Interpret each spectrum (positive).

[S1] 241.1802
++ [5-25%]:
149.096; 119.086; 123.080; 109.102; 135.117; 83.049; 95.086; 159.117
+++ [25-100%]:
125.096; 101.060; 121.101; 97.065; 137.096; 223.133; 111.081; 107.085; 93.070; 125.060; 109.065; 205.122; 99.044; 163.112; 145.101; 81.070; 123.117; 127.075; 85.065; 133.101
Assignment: C14H25O3+; most likely C14H24O3 as [M+H]+. No structure assigned. Retention time: 3.4 min.
Peak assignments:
m/z 81.070 C6H9+
m/z 83.049 C5H7O+
m/z 85.065 C5H9O+
m/z 93.070 C7H9+
m/z 95.086 C7H11+
m/z 97.065 C6H9O+
m/z 99.044 C5H7O2+
m/z 101.060 C5H9O2+
m/z 107.085 C8H11+
m/z 109.065 C7H9O+
m/z 109.102 C8H13+
m/z 111.081 C7H11O+
m/z 119.086 C9H11+
m/z 123.117 C9H15+
m/z 125.060 C7H9O2+
m/z 127.075 C7H11O2+
m/z 135.117 C10H15+
m/z 137.096 C9H13O+
m/z 145.101 C11H13+ (C3H12O3 lost)
m/z 159.117 C12H15+ (C2H10O3 lost)
m/z 163.112 C11H15O+ (C3H10O2 lost)

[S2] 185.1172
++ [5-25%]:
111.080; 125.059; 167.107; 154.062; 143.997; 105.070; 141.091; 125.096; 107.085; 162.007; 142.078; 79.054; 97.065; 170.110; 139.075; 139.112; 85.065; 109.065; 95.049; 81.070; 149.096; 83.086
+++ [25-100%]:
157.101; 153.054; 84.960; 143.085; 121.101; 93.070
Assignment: C10H17O3+; most likely C10H16O3 as [M+H]+. No structure assigned. Retention time: 4.5 min.

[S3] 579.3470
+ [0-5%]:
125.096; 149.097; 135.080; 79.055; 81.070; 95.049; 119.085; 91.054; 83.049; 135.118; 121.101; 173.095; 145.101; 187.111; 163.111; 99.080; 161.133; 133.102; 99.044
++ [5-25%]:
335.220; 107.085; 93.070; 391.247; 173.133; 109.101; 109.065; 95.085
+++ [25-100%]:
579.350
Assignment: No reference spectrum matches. No formula scored well. Fragments with one fitting formula: 145.101 C11H13+, 119.085 C9H11+, 109.101 C8H13+, 109.065 C7H9O+, 107.085 C8H11+, 99.044 C5H7O2+, 95.085 C7H11+, 95.049 C6H7O+, 93.070 C7H9+, 91.054 C7H7+, 83.049 C5H7O+, 81.070 C6H9+, 79.055 C6H7+. Retention time: 5.8 min.

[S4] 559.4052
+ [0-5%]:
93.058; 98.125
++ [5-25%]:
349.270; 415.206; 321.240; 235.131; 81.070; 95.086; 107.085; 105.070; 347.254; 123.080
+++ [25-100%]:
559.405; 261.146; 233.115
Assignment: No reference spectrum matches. No formula scored well. Fragments with one fitting formula: 107.085 C8H11+, 105.070 C8H9+, 95.086 C7H11+, 81.070 C6H9+. Retention time: 7.6 min.

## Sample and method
Organism listed for the study: Homo sapiens
MS platform: Q Exactive
Study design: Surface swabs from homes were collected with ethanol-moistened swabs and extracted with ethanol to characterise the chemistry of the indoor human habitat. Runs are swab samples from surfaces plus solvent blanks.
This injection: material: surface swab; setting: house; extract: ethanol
Title: Homechem LCMS data
